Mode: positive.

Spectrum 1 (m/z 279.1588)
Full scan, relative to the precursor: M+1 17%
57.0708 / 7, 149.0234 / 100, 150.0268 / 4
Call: Tentatively Dibutyl phthalate, CCCCOC(=O)c1ccccc1C(=O)OCCCC or a related isomer (C16H22O4, [M+H]+). Class: Benzene and substituted derivatives. Eluted at 20.8 min. Energy setting: 35.
Chance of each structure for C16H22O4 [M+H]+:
  Dibutyl phthalate, CCCCOC(=O)c1ccccc1C(=O)OCCCC (0.55)
  Diisobutyl phthalate, CC(C)COC(=O)c1ccccc1C(=O)OCC(C)C (0.11)
  none of these (0.34)

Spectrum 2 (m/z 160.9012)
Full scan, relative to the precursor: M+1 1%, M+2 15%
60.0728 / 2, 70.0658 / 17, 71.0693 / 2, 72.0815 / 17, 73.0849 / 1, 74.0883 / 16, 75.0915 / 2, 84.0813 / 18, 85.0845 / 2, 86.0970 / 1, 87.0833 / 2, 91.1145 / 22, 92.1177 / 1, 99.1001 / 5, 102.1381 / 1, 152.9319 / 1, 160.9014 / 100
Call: Not annotated. Eluted at 20.6 min. Energy setting: 35.

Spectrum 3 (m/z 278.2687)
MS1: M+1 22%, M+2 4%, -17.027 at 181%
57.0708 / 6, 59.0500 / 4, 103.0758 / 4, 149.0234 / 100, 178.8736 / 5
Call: The ion is C15H36NO3+. This ion alone may not settle the call. Eluted at 20.7 min. Energy setting: 35.

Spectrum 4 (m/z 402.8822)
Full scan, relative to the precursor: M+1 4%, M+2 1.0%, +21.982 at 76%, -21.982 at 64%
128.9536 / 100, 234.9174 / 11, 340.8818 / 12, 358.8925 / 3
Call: Reads as inorganic or metal-containing ion. Eluted at 20.0 min. Energy setting: 35.

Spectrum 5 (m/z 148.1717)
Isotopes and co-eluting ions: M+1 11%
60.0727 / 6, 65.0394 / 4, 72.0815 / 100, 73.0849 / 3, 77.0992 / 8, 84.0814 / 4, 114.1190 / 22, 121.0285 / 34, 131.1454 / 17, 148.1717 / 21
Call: Neutral losses: NH3 to 131.1454. [M+H]+ of C7H19N3, probably spermidine, NCCCCNCCCN. Class: Organonitrogen compounds. The selected precursor is its M+2 isotope peak. Eluted at 20.4 min. Energy setting: 35.

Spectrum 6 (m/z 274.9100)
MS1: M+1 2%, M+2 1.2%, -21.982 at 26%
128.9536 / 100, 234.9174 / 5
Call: Reads as inorganic or metal-containing ion. Eluted at 20.0 min. Energy setting: 35.

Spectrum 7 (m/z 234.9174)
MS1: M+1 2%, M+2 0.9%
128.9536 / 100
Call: Reads as inorganic or metal-containing ion. A better scan would help confirm this. Eluted at 20.2 min. Energy setting: 35.

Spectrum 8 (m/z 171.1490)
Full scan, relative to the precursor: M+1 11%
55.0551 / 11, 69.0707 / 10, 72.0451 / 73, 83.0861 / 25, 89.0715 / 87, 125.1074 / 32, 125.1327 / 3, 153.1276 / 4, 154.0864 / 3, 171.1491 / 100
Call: Neutral losses: C2H6O to 125.1074. Ion C9H19N2O+, likely [M+H]+ of C9H18N2O; structure open. Eluted at 20.9 min. Energy setting: 35.
Chance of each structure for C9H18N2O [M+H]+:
  3-Cyclohexyl-1,1-dimethylurea, CN(C)C(=O)NC1CCCCC1 (0.27)
  none of these (0.73)

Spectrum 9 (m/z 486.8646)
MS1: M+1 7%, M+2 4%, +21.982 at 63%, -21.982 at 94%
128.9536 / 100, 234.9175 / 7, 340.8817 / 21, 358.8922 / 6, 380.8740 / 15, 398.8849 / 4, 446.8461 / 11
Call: Reads as inorganic or metal-containing ion. Eluted at 20.0 min. Energy setting: 35.

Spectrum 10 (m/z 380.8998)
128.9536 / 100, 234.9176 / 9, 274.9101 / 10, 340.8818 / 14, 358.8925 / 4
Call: Reads as inorganic or metal-containing ion. The spectrum may be mixed. Eluted at 19.9 min. Energy setting: 35.

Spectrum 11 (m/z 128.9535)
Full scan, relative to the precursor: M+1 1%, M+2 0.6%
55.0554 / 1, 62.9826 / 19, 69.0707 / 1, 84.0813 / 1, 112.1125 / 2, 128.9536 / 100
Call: No confident match or formula. Eluted at 20.3 min. Energy setting: 35.

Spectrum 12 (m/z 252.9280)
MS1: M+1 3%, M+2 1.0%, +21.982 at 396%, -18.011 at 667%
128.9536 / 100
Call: Reads as inorganic or metal-containing ion. A better scan would help confirm this. Eluted at 20.0 min. Energy setting: 35.

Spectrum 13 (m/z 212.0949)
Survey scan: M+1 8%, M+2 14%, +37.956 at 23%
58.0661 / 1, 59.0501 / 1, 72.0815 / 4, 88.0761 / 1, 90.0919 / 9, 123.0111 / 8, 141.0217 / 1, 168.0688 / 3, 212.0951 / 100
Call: The ion is C7H18NO4S+. Class: Organic sulfonic acids and derivatives. Eluted at 20.9 min. Energy setting: 35.
Chance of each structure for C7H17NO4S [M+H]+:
  C[N+](C)(CCO)CCCS(=O)(=O)[O-] (0.30)
  none of these (0.70)

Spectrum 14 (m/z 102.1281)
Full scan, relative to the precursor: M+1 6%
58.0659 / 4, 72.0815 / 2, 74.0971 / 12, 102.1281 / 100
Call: Neutral losses: C2H4 to 74.0971. [M+H]+ of C6H15N, probably Triethylamine, CCN(CC)CC. Class: Organonitrogen compounds. Eluted at 20.4 min. Energy setting: 35.
Chance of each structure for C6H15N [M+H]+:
  Triethylamine, CCN(CC)CC (0.77)
  none of these (0.23)

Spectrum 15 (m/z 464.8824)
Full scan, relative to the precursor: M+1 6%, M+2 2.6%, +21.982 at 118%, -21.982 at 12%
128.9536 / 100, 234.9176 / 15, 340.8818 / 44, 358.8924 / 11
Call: Reads as inorganic or metal-containing ion. Eluted at 20.0 min. Energy setting: 35.

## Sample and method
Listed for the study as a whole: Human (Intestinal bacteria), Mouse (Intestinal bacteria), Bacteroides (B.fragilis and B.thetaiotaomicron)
Mass spectrometer: Thermo Q-Exactive HF
Preparation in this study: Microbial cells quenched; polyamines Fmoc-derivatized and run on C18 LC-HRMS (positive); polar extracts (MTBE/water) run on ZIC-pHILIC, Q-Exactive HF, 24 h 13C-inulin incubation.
Treatment: 13C-labelled inulin tracer
Method: HILIC-HRMS
Time: 24 h
Material: microbial cells
Study: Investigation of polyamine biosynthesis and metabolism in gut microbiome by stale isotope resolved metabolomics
